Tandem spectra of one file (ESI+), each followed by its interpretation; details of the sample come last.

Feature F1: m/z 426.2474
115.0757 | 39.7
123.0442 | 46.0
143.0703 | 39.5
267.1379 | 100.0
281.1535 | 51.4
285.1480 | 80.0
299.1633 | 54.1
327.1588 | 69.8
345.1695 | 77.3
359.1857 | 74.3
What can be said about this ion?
Ion C22H36NO7+, likely [M+NH4]+ of C22H32O7; structure open. Retention time: 8.2 min.
Assigned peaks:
  115.0757 C6H11O2+
  123.0442 C7H7O2+
  143.0703 C7H11O3+
  281.1535 C19H21O2+ loss of C3H15NO5
  327.1588 C20H23O4+ loss of C2H13NO3
  345.1695 C20H25O5+ loss of C2H11NO2
  359.1857 C21H27O5+ loss of CH9NO2

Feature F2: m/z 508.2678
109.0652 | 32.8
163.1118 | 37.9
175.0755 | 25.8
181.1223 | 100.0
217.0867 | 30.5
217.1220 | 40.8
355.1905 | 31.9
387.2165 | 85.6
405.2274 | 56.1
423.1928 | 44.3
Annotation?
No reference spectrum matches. No confident formula. Fragments with one fitting formula: 163.1118 C11H15O+, 109.0652 C7H9O+. Retention time: 8.2 min.

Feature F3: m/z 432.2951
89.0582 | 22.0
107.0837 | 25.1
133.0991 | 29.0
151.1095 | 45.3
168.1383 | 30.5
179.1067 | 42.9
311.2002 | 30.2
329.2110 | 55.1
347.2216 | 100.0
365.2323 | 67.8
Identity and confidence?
Best ion formula, uncertain: C22H42NO7+. Another ion of the same compound would help confirm this. Retention time: 8.3 min.
Assigned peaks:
  168.1383 C10H18NO+
  179.1067 C11H15O2+
  329.2110 C21H29O3+ loss of CH13NO4
  347.2216 C21H31O4+ loss of CH11NO3
  365.2323 C21H33O5+ loss of CH9NO2

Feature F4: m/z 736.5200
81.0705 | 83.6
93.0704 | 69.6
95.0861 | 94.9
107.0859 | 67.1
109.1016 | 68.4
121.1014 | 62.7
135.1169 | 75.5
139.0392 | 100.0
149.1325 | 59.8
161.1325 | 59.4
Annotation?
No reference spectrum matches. No confident formula. Fragments with one fitting formula: 161.1325 C12H17+, 149.1325 C11H17+, 139.0392 C7H7O3+, 135.1169 C10H15+, 109.1016 C8H13+, 107.0859 C8H11+, 95.0861 C7H11+, 93.0704 C7H9+. Retention time: 8.4 min.

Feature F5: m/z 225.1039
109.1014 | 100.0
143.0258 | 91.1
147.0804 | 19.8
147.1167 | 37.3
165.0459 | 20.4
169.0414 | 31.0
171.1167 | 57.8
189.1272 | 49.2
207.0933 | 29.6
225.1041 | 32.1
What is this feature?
Ion C13H18ClO+, likely [M+H]+ of C13H17ClO; structure open. Retention time: 8.4 min.
Assigned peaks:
  109.1014 C8H13+ loss of C5H5ClO
  143.0258 C7H8ClO+ loss of C6H10
  147.0804 C10H11O+ loss of C3H7Cl
  147.1167 C11H15+ loss of C2H3ClO
  165.0459 C10H10Cl+ loss of C3H8O
  169.0414 C9H10ClO+ loss of C4H8
  171.1167 C13H15+ loss of H3ClO
  189.1272 C13H17O+ loss of HCl
  207.0933 C13H16Cl+ loss of H2O
  225.1041 C13H18ClO+ (precursor)

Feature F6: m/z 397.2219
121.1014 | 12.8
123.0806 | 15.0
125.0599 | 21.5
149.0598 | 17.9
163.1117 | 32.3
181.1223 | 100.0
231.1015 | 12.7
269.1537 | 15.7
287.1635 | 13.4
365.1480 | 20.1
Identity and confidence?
Best ion formula, uncertain: C21H33O7+. Retention time: 8.8 min.
Assigned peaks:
  125.0599 C7H9O2+
  149.0598 C9H9O2+
  163.1117 C11H15O+
  181.1223 C11H17O2+
  269.1537 C18H21O2+ loss of C3H12O5

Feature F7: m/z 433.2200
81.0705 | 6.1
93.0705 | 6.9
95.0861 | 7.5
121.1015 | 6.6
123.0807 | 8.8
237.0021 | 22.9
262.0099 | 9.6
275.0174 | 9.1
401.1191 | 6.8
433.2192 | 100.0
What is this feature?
Ion C22H34NaO7+, likely [M+Na]+ of C22H34O7; structure open. Another ion of the same compound would help confirm this. Retention time: 9.0 min.
Assigned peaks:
  81.0705 C6H9+
  93.0705 C7H9+
  95.0861 C7H11+
  433.2192 C22H34NaO7+ (precursor)

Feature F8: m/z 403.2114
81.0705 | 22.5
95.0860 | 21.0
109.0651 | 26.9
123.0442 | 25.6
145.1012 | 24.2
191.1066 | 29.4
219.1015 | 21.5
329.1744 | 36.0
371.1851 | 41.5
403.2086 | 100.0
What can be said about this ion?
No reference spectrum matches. Tentative formulas, best first: C23H31O6+ (90% of fragment height). Under C23H31O6+: peaks explained: 371.1851 C22H27O5+, 329.1744 C20H25O4+, 219.1015 C13H15O3+, 191.1066 C12H15O2+, 145.1012 C11H13+, 123.0442 C7H7O2+, 109.0651 C7H9O+, 95.0860 C7H11+, 81.0705 C6H9+. Mass differences fit CH4O to 371.1851. Retention time: 9.5 min.

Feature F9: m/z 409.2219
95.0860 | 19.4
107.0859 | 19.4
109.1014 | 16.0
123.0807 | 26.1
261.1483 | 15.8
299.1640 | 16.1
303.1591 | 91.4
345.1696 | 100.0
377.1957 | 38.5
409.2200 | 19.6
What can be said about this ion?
Ion C22H33O7+, likely [M+H]+ of C22H32O7; structure open. Retention time: 9.6 min.
Assigned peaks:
  95.0860 C7H11+
  107.0859 C8H11+
  109.1014 C8H13+
  261.1483 C16H21O3+ loss of C6H12O4
  299.1640 C19H23O3+ loss of C3H10O4
  303.1591 C18H23O4+ loss of C4H10O3
  345.1696 C20H25O5+ loss of C2H8O2
  377.1957 C21H29O6+ loss of CH4O
  409.2200 C22H33O7+ (precursor)

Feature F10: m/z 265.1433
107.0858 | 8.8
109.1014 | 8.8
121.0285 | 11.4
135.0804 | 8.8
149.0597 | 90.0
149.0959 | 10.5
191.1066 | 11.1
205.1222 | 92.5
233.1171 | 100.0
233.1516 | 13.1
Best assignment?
[M+H]+ of C15H20O4; a weak lead is methyl 6-(4-ethoxyphenyl)-6-oxohexanoate, CCOc1ccc(C(=O)CCCCC(=O)OC)cc1 or something close to it. Likely class: Organooxygen compounds. Retention time: 9.6 min.
Ranked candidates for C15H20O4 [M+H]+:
  methyl 6-(4-ethoxyphenyl)-6-oxohexanoate, CCOc1ccc(C(=O)CCCCC(=O)OC)cc1: 0.44
  not listed: 0.56
Assigned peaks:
  107.0858 C8H11+ loss of C7H10O4
  109.1014 C8H13+ loss of C7H8O4
  121.0285 C7H5O2+ loss of C8H16O2
  135.0804 C9H11O+ loss of C6H10O3
  149.0597 C9H9O2+ loss of C6H12O2
  149.0959 C10H13O+ loss of C5H8O3
  191.1066 C12H15O2+ loss of C3H6O2
  205.1222 C13H17O2+ loss of C2H4O2
  233.1171 C14H17O3+ loss of CH4O

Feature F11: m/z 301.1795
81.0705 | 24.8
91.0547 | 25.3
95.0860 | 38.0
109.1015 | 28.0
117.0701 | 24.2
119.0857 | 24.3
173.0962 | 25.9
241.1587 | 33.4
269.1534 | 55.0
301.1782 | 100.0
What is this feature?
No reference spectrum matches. Tentative formulas, best first: C19H25O3+ (95% of fragment height). Under C19H25O3+: peaks explained: 269.1534 C18H21O2+, 241.1587 C17H21O+, 173.0962 C12H13O+, 119.0857 C9H11+, 117.0701 C9H9+, 109.1015 C8H13+, 95.0860 C7H11+, 91.0547 C7H7+, 81.0705 C6H9+. Mass differences fit CH4O to 269.1534, C2H4O2 to 241.1587. Retention time: 10.3 min.

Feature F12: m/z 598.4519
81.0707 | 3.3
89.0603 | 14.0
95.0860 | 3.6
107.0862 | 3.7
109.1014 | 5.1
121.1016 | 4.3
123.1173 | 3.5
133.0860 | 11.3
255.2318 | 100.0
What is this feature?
[M+NH4]+ of C30H60O10; a weak lead is CCCCCCCCCCCCCC(=O)OCCOCCOCCOCCOCCOCCOCCOCCO or something close to it. Likely class: Fatty Acyls. Retention time: 11.1 min.
Ranked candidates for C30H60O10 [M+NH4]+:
  CCCCCCCCCCCCCC(=O)OCCOCCOCCOCCOCCOCCOCCOCCO: 0.41
  not listed: 0.59
Assigned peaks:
  89.0603 C4H9O2+
  109.1014 C8H13+
  255.2318 C16H31O2+

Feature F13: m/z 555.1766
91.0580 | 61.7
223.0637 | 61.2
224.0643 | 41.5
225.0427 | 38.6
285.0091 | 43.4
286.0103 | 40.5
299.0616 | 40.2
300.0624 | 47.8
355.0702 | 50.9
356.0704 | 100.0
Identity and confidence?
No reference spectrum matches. No confident formula. Retention time: 11.1 min.

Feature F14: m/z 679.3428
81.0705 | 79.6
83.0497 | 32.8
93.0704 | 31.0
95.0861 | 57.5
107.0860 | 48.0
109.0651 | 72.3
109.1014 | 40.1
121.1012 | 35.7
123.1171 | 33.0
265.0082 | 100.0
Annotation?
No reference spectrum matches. No confident formula. Fragments with one fitting formula: 123.1171 C9H15+, 109.1014 C8H13+, 109.0651 C7H9O+, 107.0860 C8H11+, 95.0861 C7H11+, 93.0704 C7H9+, 83.0497 C5H7O+. Retention time: 11.3 min.

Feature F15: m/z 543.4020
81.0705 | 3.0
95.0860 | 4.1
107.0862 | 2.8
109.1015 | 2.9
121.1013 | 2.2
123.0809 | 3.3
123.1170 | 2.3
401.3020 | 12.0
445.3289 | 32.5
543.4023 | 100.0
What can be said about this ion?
Ion C32H56NaO5+, likely [M+Na]+ of C32H56O5; structure open. Another ion of the same compound would help confirm this. Retention time: 11.3 min.
Assigned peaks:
  81.0705 C6H9+
  95.0860 C7H11+
  107.0862 C8H11+
  109.1015 C8H13+
  123.1170 C9H15+
  401.3020 C24H42NaO3+ loss of C8H14O2
  445.3289 C26H46NaO4+ loss of C6H10O
  543.4023 C32H56NaO5+ (precursor)

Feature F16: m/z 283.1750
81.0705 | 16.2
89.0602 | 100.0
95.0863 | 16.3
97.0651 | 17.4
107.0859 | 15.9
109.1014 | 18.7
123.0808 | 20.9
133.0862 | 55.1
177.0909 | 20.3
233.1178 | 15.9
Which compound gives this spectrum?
[M+H]+ of C12H26O7; best candidate, uncertain: Hexaethylene glycol, OCCOCCOCCOCCOCCOCCO. Retention time: 13.5 min.
Ranked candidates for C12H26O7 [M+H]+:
  Hexaethylene glycol, OCCOCCOCCOCCOCCOCCO: 0.57
  not listed: 0.43
Assigned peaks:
  81.0705 C6H9+
  89.0602 C4H9O2+ loss of C8H18O5
  95.0863 C7H11+ loss of C5H16O7
  97.0651 C6H9O+ loss of C6H18O6
  107.0859 C8H11+ loss of C4H16O7
  109.1014 C8H13+ loss of C4H14O7

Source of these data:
Source given for the study: environmental samples
Mass spectrometer: Q Exactive
Material: seawater dissolved organic matter
Extract: PPL solid-phase extraction
Project: Environmental Metabolomics from California Redtide April/May 2020
